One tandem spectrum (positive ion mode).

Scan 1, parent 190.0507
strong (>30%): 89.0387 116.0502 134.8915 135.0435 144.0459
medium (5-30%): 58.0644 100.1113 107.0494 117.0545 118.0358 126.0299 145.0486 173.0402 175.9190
Likely formula C10H7NO3 ([M+H]+, ion C10H8NO3+). Retention 204 s.

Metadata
Source: Mus musculus
MS platform: 1200 series LC/MSD SL
Material: co-culture of fallopian tube cells and ovarian tissue in agarose
Extract: acetonitrile
Title: Norepinephrine extraction from mouse ovary
